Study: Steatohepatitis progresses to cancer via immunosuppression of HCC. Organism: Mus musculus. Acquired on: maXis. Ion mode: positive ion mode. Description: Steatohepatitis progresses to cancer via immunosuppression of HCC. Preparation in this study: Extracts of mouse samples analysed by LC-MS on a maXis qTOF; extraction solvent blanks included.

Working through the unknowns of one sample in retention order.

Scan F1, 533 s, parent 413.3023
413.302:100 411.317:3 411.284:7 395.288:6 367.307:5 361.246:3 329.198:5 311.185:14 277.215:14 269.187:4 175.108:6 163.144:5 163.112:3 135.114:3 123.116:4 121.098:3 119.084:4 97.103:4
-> Ion formula C27H41O3+; adduct and structure open. This scan alone may not settle the call.

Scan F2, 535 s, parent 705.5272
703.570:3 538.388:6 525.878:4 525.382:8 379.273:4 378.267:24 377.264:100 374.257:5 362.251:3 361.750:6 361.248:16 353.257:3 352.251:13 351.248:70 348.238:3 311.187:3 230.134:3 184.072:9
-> Tentatively the lipid MG 18:3 (C21H36O4, [2M+H]+). This ion alone may not settle the call. (p = 0.68).
Fragment ions: 361.248 C26H33O+; 377.264 C23H37O4+; 525.382 C30H53O7+

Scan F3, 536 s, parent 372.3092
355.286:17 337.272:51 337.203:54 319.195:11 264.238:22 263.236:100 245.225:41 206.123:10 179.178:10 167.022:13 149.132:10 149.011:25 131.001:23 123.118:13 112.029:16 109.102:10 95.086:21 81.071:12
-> C21H42NO4+; most likely C21H38O4 as [M+NH4]+. No structure assigned. (p = 0.96).
Fragment ions: 81.071 C6H9+; 95.086 C7H11+; 109.102 C8H13+; 149.132 C11H17+; 179.178 C13H23+; 245.225 C18H29+; 263.236 C18H31O+; 337.272 C21H37O3+; 355.286 C21H39O4+

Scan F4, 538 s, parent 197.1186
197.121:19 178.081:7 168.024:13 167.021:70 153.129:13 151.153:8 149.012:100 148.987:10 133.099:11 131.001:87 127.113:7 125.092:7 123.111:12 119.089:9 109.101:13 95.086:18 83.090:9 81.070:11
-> Neutral losses: CO2 to 153.129. By mass alone: 127.113 C8H15O+, 109.101 C8H13+, 95.086 C7H11+. No confident formula. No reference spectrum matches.

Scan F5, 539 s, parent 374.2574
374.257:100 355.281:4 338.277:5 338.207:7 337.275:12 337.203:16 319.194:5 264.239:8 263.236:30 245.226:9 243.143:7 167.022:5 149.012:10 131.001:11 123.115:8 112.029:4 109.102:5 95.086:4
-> By mass alone: 109.102 C8H13+, 95.086 C7H11+. No confident formula. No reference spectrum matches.

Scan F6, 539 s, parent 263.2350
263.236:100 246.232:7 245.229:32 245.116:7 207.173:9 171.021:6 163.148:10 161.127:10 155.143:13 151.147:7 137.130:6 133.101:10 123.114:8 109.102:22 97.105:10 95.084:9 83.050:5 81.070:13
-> Neutral losses: C4H8 to 207.173. By mass alone: 133.101 C10H13+, 109.102 C8H13+, 81.070 C6H9+. No confident formula. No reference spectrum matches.

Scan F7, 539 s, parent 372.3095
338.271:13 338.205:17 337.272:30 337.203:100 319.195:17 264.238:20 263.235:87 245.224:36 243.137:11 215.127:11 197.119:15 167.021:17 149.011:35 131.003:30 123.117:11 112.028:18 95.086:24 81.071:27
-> Ion formula C21H42NO4+; adduct and structure open.

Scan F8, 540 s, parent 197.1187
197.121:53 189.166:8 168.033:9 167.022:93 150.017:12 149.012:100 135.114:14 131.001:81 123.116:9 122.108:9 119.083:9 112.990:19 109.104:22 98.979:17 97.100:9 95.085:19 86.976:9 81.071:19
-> By mass alone: 95.085 C7H11+, 81.071 C6H9+. No confident formula. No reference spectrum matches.

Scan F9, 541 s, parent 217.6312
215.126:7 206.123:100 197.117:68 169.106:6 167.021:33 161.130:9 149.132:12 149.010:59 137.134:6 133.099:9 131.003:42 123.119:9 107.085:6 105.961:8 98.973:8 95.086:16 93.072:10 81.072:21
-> No confident formula. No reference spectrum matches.

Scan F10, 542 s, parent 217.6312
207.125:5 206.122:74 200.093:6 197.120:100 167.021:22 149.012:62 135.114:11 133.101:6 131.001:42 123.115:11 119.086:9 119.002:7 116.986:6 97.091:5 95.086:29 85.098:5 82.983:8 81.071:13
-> No confident formula. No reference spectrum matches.

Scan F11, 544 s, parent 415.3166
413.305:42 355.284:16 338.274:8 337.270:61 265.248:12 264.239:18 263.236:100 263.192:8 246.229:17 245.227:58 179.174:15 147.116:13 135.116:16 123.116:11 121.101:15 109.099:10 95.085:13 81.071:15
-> Neutral losses: C6H6 to 337.270. By mass alone: 121.101 C9H13+. Tentative formulas, best first: C25H44NaO3+, score 0.08. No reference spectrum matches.

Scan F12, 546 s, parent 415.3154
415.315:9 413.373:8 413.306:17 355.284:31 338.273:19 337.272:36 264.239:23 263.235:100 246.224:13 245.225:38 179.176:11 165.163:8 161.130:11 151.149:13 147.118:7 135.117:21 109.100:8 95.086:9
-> Neutral losses: C6H6 to 337.272. By mass alone: 151.149 C11H19+, 135.117 C10H15+, 95.086 C7H11+. No confident formula. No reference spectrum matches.

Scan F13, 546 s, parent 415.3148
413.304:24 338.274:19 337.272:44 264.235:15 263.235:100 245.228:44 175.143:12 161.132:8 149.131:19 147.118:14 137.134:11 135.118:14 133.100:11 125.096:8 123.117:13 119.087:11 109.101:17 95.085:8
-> By mass alone: 135.118 C10H15+, 123.117 C9H15+. No confident formula. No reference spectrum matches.

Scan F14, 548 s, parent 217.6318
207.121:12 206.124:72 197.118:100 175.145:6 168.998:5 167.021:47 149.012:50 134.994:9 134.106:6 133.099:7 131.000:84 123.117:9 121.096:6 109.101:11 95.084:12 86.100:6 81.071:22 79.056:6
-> No confident formula. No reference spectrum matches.

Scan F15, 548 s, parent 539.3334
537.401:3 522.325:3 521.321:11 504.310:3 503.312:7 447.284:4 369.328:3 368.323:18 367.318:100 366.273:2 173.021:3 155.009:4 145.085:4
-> Tentatively the lipid LPG 20:1 (C26H51O9P, [M+H]+). (p = 0.65).
Fragment ions: 145.085 C7H13O3+; 367.318 C23H43O3+; 503.312 C26H48O7P+; 521.321 C26H50O8P+

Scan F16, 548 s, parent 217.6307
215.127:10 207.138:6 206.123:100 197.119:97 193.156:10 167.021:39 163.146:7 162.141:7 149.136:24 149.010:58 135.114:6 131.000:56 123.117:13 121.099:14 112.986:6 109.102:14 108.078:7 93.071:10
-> No confident formula. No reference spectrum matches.

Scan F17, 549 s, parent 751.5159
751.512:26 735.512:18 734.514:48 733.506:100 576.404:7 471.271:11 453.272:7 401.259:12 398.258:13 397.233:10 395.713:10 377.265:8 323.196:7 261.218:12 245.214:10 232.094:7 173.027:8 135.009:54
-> Neutral losses: H2O to 733.506. Tentative formulas, best first: C38H76N2O10P+, score 0.15. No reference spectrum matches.

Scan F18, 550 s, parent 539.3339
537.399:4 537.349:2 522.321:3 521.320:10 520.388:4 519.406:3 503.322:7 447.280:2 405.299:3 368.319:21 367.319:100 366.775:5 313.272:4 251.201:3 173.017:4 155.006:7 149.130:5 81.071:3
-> Tentatively the lipid LPG 20:1 (C26H51O9P, [M+H]+). (p = 0.63).
Fragment ions: 313.272 C19H37O3+; 367.319 C23H43O3+; 521.320 C26H50O8P+

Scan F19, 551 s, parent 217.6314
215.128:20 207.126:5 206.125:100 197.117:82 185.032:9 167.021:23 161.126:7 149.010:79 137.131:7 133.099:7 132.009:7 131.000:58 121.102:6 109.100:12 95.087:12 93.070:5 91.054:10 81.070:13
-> No confident formula. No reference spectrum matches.

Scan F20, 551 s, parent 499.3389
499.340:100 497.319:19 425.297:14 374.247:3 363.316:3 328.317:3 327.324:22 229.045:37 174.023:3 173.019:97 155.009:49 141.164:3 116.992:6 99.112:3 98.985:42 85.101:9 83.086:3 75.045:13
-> Tentatively the lipid LPG O-18:0 (C24H51O8P, [M+H]+). (p = 0.59).
Fragment ions: 75.045 C3H7O2+; 85.101 C6H13+; 98.985 H4O4P+; 155.009 C3H8O5P+; 173.019 C3H10O6P+; 229.045 C6H14O7P+; 327.324 C21H43O2+; 425.297 C21H46O6P+; 499.340 C24H52O8P+ precursor

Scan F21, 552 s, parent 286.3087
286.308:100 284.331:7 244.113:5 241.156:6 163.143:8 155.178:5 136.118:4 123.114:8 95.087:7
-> Tentative composition C18H40NO+. Possibly formed in the source.

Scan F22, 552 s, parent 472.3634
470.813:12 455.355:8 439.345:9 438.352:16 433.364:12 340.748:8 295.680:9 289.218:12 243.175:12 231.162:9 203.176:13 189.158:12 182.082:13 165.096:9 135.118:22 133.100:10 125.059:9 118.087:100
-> Tentative composition C26H50NO6+. This scan alone may not settle the call. (p = 0.71).
Fragment ions: 118.087 C5H12NO2+; 125.059 C7H9O2+; 133.100 C10H13+; 243.175 C17H23O+

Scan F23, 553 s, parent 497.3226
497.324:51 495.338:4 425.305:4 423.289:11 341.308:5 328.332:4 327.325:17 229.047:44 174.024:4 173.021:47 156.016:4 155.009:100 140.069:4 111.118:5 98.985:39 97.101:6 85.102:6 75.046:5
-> Probably LPG O-18:1, C24H49O8P, as [M+H]+. (p = 0.87).
Fragment ions: 85.102 C6H13+; 97.101 C7H13+; 98.985 H4O4P+; 155.009 C3H8O5P+; 173.021 C3H10O6P+; 327.325 C21H43O2+; 423.289 C21H44O6P+; 425.305 C21H46O6P+; 497.324 C24H50O8P+ precursor

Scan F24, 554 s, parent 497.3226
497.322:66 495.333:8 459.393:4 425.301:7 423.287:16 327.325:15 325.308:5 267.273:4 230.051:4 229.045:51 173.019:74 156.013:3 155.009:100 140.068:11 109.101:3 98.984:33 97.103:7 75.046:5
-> Probably LPG O-18:1, C24H49O8P, as [M+H]+. (p = 0.88).
Fragment ions: 98.984 H4O4P+; 155.009 C3H8O5P+; 173.019 C3H10O6P+; 229.045 C6H14O7P+; 325.308 C21H41O2+; 327.325 C21H43O2+; 423.287 C21H44O6P+; 425.301 C21H46O6P+; 497.322 C24H50O8P+ precursor

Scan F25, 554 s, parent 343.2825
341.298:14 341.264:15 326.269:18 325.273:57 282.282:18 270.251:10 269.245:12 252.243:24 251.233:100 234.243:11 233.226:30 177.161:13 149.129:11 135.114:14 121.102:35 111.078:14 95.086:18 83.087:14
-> Ion formula C20H39O4+; adduct and structure open.
